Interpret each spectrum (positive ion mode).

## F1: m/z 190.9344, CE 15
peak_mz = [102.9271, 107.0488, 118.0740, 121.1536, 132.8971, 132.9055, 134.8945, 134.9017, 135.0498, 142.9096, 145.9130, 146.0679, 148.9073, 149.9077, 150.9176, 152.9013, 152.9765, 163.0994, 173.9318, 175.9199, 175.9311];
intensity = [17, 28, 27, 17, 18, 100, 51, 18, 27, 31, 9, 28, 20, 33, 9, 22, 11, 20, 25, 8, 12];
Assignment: Reads as inorganic or metal-containing ion. This scan alone may not settle the call. Eluted at 7.2 min.

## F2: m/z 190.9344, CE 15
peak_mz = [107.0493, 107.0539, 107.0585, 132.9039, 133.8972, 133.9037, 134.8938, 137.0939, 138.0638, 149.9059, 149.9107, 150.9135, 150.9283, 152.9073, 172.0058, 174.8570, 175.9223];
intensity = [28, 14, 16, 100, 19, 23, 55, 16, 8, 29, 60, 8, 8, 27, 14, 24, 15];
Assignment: Reads as inorganic or metal-containing ion. This scan alone may not settle the call. Eluted at 7.2 min.

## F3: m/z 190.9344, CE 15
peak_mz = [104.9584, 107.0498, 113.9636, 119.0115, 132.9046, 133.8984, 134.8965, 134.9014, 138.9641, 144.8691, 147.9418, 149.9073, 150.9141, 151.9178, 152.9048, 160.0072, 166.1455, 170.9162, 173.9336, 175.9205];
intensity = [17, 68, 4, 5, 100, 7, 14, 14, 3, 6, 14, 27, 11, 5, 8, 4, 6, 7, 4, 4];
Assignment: Reads as inorganic or metal-containing ion. Eluted at 7.2 min.

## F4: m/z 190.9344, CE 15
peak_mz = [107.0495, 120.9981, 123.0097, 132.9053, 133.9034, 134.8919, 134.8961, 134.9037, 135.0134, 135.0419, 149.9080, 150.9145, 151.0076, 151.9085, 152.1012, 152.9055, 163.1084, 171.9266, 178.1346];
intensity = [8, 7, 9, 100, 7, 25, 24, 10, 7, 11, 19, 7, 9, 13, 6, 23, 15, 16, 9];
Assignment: Reads as inorganic or metal-containing ion. This scan alone may not settle the call. Eluted at 7.3 min.

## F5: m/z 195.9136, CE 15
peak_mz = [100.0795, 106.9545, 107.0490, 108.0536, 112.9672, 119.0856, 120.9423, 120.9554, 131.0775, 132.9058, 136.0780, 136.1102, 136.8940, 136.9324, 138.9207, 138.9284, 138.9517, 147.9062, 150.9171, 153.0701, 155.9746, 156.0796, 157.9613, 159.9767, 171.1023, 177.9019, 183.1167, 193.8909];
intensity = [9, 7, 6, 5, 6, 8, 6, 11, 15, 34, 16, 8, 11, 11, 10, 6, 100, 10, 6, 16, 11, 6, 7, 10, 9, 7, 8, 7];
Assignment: Formula: undetermined. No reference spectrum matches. Eluted at 7.3 min.

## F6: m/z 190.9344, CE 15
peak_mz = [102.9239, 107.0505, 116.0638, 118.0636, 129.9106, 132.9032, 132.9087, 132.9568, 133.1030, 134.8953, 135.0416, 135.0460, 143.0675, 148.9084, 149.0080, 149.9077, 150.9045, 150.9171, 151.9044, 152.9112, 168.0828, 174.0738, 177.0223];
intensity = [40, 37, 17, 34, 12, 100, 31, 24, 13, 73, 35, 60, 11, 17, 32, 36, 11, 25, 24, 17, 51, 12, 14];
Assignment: Reads as inorganic or metal-containing ion. This scan alone may not settle the call. Eluted at 7.3 min.

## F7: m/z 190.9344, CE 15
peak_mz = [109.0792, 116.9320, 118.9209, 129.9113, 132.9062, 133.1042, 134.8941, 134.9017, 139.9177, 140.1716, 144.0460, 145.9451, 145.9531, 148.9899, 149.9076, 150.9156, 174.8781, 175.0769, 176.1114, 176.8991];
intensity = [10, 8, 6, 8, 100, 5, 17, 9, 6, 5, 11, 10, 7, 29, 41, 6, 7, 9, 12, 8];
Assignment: Reads as inorganic or metal-containing ion. This scan alone may not settle the call. Eluted at 7.3 min.

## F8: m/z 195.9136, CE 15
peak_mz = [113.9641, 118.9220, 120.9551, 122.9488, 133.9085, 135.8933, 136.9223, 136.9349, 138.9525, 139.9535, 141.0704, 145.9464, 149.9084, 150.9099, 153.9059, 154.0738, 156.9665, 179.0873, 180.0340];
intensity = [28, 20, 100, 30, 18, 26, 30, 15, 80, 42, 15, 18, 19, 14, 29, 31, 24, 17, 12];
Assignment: Mass differences fit CH2O2 to 149.9084, C2H4O2 to 135.8933. Formula: undetermined. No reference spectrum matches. Eluted at 7.3 min.

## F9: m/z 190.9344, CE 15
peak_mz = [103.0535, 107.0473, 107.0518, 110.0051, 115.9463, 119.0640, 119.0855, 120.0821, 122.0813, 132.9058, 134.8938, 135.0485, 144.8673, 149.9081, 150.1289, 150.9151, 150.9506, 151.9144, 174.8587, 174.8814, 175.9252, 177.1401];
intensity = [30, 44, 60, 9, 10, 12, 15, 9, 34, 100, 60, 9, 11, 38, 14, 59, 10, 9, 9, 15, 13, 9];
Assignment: Reads as inorganic or metal-containing ion. This scan alone may not settle the call. Eluted at 7.4 min.

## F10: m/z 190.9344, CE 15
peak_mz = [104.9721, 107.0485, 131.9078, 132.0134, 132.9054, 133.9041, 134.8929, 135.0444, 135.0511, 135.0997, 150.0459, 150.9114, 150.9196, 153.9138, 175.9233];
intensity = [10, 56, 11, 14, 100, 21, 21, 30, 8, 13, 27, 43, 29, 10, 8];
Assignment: Reads as inorganic or metal-containing ion. This scan alone may not settle the call. Eluted at 7.4 min.

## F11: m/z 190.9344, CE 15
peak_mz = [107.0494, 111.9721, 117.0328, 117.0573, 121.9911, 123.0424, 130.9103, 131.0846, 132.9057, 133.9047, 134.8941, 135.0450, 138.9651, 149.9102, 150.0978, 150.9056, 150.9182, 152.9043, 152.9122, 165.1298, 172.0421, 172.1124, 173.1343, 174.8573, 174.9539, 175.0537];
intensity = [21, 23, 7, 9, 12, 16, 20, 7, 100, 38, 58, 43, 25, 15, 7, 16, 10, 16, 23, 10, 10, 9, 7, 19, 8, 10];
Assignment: Formula: undetermined. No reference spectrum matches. Eluted at 7.4 min.

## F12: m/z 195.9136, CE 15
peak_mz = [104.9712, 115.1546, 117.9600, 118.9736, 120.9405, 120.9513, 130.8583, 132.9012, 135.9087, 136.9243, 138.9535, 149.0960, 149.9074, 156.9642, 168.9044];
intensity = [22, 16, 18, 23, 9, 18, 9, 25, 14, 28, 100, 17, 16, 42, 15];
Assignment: Mass differences fit HCN to 168.9044. Formula: undetermined. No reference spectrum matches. Eluted at 7.8 min.

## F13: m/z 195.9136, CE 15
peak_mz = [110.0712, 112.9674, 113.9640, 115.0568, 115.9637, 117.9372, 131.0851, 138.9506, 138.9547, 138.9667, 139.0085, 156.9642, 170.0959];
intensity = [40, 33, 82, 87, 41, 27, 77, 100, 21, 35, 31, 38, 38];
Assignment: Formula: undetermined. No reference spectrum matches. Eluted at 8.1 min.

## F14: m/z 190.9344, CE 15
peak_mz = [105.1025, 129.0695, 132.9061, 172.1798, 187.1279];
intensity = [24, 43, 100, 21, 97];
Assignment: Formula: undetermined. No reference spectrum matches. Eluted at 8.2 min.

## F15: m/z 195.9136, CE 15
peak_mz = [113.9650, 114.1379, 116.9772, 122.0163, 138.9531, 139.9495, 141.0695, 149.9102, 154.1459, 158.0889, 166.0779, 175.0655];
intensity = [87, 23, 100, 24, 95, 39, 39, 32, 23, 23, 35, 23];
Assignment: Mass differences fit CH2O2 to 149.9102. Formula: undetermined. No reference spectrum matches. Eluted at 9.1 min.

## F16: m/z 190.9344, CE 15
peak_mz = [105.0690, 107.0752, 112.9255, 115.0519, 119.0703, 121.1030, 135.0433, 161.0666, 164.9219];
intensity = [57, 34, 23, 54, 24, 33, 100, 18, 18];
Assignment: Formula: undetermined. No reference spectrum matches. Eluted at 9.1 min.

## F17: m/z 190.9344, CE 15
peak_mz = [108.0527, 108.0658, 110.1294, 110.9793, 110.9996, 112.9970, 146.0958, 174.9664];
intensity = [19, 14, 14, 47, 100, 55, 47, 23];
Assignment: Mass differences fit SO3 to 110.9793. Formula: undetermined. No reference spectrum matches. Eluted at 9.3 min.

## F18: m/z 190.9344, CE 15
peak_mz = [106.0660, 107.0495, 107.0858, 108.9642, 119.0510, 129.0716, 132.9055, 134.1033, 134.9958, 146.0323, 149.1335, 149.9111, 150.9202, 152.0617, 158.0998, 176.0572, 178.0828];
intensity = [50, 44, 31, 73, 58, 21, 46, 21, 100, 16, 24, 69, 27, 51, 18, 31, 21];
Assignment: Formula: undetermined. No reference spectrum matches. Eluted at 9.7 min.

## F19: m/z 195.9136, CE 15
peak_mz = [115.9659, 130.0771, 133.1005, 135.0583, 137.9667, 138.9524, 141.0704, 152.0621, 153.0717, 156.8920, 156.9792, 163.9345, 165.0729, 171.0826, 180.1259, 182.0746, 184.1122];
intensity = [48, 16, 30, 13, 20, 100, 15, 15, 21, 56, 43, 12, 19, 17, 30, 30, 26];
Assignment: Formula: undetermined. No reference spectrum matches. Eluted at 10.2 min.

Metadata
Mass spectrometer: Waters SYNAPT G2-S
